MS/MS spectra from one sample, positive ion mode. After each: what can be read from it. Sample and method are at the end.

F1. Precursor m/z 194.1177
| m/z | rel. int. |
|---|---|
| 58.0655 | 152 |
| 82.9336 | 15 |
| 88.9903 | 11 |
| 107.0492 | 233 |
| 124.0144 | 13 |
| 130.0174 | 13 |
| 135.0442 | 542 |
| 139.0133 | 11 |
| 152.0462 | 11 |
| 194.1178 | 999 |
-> Peaks explained: 135.0442 C8H7O2+, 107.0492 C7H7O+, 58.0655 C3H8N+. Likely formula C11H16NO2 ([M]+, ion C11H16NO2+). It comes off at 310 s.
Candidates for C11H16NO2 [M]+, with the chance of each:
  0.52 (4-carboxyphenyl)methyl-trimethylazanium, C[N+](C)(C)Cc1ccc(C(=O)O)cc1
  0.06 (3-carboxyphenyl)methyl-trimethylazanium, C[N+](C)(C)Cc1cccc(C(=O)O)c1
  0.42 not listed

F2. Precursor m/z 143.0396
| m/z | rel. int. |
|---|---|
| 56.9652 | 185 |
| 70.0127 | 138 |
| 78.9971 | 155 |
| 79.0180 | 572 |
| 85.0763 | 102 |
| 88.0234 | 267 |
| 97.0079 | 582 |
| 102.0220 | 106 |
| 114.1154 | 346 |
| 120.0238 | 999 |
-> Unknown. It comes off at 315 s.

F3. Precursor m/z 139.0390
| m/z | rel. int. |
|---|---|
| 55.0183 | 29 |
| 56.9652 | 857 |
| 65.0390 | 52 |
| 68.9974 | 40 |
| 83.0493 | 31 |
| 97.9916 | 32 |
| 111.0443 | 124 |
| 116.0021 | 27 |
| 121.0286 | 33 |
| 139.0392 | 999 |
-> Assigned ions: 111.0443 C6H7O2+, 65.0390 C5H5+. Likely formula C7H6O3 ([M+H]+, ion C7H7O3+). It comes off at 317 s.

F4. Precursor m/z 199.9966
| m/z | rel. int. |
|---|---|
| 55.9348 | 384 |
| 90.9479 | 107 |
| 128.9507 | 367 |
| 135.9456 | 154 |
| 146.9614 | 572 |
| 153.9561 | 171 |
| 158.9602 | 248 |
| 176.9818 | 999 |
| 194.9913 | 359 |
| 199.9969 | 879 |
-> Reads as inorganic or metal-containing ion. It comes off at 342 s.

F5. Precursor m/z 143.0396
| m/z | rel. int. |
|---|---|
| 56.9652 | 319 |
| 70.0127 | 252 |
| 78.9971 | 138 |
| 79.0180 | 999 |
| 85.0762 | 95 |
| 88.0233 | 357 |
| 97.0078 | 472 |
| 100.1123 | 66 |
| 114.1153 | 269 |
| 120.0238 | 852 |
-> Not annotated. It comes off at 356 s.

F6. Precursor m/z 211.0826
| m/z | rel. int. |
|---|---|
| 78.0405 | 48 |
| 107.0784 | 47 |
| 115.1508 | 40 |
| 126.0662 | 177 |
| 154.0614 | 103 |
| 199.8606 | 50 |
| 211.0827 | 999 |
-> [M+H]+ of C8H10N4O3; best candidate, uncertain: 1,3,7-trimethyluric acid, Cn1c(=O)c2c(nc(O)n2C)n(C)c1=O. It comes off at 358 s.
Candidates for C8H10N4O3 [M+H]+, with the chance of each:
  0.55 1,3,7-trimethyluric acid, Cn1c(=O)c2c(nc(O)n2C)n(C)c1=O
  0.22 1,3,9-trimethyluric acid, Cn1c(=O)c2[nH]c(=O)n(C)c2n(C)c1=O
  0.07 1,7,9-trimethyl-3H-purine-2,6,8-trione, Cn1c(=O)[nH]c2c(c1=O)n(C)c(=O)n2C
  0.16 not listed

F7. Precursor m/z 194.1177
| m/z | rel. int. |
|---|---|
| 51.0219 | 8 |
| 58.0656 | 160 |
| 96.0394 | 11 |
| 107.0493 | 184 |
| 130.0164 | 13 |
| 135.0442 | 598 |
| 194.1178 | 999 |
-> Peaks explained: 135.0442 C8H7O2+, 107.0493 C7H7O+, 58.0656 C3H8N+. Likely formula C11H16NO2 ([M]+, ion C11H16NO2+). It comes off at 360 s.
Candidates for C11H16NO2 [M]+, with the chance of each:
  0.52 (4-carboxyphenyl)methyl-trimethylazanium, C[N+](C)(C)Cc1ccc(C(=O)O)cc1
  0.06 (3-carboxyphenyl)methyl-trimethylazanium, C[N+](C)(C)Cc1cccc(C(=O)O)c1
  0.42 not listed

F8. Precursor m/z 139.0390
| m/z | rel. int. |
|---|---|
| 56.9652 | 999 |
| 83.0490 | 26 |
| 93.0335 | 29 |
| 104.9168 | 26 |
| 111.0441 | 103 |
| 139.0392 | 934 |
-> Ion formula C7H7O3+; adduct and structure open. This scan alone may not settle the call. It comes off at 361 s.

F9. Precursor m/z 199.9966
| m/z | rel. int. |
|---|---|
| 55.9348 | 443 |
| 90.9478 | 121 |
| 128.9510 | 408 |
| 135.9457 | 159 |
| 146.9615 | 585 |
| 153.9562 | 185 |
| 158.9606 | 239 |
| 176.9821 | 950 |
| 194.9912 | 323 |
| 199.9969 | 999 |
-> Reads as inorganic or metal-containing ion. It comes off at 374 s.

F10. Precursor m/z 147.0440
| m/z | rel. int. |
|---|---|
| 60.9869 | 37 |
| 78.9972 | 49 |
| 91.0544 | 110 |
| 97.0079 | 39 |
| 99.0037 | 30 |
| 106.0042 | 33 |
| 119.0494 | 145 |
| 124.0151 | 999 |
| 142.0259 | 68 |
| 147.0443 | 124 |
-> Fragment formulas: 119.0494 C8H7O+, 91.0544 C7H7+. Ion formula C9H7O2+; adduct and structure open. Some main peaks are unassigned, so the spectrum may be mixed. It comes off at 386 s.

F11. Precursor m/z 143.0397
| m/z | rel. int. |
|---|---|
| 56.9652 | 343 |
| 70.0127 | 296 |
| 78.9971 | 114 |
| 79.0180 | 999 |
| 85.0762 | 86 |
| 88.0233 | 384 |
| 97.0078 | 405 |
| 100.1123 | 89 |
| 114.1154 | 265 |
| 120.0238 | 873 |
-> Not annotated. It comes off at 389 s.

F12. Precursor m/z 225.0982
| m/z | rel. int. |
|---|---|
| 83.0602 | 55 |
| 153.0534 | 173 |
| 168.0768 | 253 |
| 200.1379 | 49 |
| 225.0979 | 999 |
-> [M+H]+ of C9H12N4O3; a weak lead is Theacrine, Cn1c(=O)c2c(n(C)c1=O)n(C)c(=O)n2C or something close to it. It comes off at 391 s.
Candidates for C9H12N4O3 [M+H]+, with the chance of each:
  0.39 Theacrine, Cn1c(=O)c2c(n(C)c1=O)n(C)c(=O)n2C
  0.04 CN(C)c1noc2c1c(=O)n(C)c(=O)n2C
  0.57 not listed

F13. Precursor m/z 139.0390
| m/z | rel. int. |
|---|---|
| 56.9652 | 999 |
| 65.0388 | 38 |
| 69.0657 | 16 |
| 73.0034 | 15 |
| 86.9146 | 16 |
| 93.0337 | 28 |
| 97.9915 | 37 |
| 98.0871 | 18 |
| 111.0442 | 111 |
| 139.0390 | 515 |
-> Best ion formula, uncertain: C7H7O3+. Some main peaks are unassigned, so the spectrum may be mixed. It comes off at 397 s.

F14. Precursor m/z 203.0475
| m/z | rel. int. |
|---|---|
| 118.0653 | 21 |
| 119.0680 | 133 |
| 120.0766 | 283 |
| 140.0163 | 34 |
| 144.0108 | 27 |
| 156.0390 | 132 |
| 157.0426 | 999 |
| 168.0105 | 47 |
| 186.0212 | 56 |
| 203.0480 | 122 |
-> Reads as iron adduct ion (FeC6H15N2O2+). It comes off at 403 s.

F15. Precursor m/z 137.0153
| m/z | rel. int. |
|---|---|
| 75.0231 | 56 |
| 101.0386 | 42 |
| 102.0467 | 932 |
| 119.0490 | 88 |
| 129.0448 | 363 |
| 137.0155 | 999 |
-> Best ion formula, uncertain: C8H6Cl+. It comes off at 403 s.

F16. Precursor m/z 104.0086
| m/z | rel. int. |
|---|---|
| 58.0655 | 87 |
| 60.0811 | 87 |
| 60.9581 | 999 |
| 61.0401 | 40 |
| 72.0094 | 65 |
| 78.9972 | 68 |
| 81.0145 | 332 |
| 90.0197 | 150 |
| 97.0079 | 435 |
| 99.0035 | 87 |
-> No annotation. It comes off at 405 s.

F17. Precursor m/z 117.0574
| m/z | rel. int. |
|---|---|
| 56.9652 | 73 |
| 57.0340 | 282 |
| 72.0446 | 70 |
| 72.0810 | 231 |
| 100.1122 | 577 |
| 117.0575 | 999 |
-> Unknown. It comes off at 406 s.

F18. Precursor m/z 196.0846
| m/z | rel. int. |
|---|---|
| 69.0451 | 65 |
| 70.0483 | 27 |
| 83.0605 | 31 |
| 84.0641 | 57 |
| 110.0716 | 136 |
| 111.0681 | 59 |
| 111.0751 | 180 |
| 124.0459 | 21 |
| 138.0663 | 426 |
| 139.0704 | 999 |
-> Low-mass fragments fit 138.0663 C6H8N3O+, 110.0716 C5H8N3+, 69.0451 C3H5N2+. It comes off at 414 s.

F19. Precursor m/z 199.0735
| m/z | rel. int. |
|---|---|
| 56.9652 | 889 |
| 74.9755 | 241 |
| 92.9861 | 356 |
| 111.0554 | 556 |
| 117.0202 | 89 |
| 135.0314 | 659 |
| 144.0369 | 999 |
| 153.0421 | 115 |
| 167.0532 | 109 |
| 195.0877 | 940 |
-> No confident match or formula. It comes off at 415 s.

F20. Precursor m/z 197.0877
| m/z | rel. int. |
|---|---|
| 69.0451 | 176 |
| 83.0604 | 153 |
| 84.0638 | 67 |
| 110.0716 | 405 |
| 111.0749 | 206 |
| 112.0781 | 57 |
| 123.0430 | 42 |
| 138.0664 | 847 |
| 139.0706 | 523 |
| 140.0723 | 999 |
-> Low-mass fragments fit 110.0716 C5H8N3+, 69.0451 C3H5N2+. Commonly read as 110.0716 (histidine immonium), though other structures fit. It comes off at 417 s.

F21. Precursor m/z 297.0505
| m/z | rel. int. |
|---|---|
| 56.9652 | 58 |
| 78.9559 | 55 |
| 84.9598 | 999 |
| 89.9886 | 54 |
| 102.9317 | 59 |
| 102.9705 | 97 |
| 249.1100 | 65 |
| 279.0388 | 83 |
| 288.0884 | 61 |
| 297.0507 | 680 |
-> Reads as inorganic or metal-containing ion. It comes off at 418 s.

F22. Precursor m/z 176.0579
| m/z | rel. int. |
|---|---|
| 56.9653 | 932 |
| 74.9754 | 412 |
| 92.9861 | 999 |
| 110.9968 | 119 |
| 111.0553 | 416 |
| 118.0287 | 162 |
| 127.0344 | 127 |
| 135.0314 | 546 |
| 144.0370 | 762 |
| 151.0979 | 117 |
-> Reads as calcium adduct ion (CaC3H12N4O2+). It comes off at 419 s.

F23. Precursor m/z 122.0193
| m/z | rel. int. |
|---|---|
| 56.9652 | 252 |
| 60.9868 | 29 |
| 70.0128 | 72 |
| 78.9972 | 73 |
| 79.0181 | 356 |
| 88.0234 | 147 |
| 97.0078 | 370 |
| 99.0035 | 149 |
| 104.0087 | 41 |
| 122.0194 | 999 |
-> Neutral losses: H2O to 104.0087. It comes off at 429 s.

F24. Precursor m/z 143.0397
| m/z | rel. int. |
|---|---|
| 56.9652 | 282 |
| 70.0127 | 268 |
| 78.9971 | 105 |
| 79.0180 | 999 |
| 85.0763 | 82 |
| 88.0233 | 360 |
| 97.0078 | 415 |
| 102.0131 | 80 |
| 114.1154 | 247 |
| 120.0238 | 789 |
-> Unassigned. It comes off at 429 s.

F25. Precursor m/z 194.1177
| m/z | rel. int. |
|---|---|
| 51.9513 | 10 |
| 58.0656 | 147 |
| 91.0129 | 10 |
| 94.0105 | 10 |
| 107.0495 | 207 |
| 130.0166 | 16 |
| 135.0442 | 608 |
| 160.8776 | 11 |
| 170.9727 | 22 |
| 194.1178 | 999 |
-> Likely formula C11H16NO2 ([M]+, ion C11H16NO2+). It comes off at 438 s.
Candidates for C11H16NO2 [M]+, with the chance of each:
  0.52 (4-carboxyphenyl)methyl-trimethylazanium, C[N+](C)(C)Cc1ccc(C(=O)O)cc1
  0.06 (3-carboxyphenyl)methyl-trimethylazanium, C[N+](C)(C)Cc1cccc(C(=O)O)c1
  0.42 not listed

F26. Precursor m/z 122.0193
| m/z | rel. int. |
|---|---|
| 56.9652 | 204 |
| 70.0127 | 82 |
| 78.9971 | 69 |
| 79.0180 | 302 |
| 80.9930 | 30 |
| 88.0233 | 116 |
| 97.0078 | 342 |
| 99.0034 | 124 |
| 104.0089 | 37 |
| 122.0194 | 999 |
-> Neutral losses: H2O to 104.0089. It comes off at 464 s.

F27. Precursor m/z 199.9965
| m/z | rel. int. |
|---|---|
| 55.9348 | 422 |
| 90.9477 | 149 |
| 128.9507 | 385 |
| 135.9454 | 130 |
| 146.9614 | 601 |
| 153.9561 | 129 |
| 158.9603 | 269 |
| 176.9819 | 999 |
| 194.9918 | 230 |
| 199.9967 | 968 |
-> Reads as inorganic or metal-containing ion. It comes off at 470 s.

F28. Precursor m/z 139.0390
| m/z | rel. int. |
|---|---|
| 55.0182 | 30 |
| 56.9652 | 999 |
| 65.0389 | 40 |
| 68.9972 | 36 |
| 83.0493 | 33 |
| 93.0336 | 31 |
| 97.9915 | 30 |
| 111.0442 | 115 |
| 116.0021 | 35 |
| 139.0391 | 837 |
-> Likely formula C7H6O3 ([M+H]+, ion C7H7O3+). Some main peaks are unassigned, so the spectrum may be mixed. It comes off at 474 s.

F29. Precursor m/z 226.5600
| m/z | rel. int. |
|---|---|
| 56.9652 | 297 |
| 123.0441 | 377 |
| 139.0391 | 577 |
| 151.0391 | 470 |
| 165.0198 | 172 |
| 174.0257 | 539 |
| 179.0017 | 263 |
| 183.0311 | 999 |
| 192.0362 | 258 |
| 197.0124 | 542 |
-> No confident match or formula. It comes off at 476 s.

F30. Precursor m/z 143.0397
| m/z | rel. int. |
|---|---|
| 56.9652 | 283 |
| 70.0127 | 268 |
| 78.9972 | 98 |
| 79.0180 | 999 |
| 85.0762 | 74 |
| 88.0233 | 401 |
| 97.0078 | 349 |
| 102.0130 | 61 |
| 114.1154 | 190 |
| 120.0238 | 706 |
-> Unassigned. It comes off at 496 s.

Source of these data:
Source: Camellia sinensis
Mass spectrometer: Thermo Q-Exactive Focus
Material: dark tea leaves
Treatment: Pu-erh tea
Factory: Yunnan Menghai Tea Factory
Time: 4 years storage
Project: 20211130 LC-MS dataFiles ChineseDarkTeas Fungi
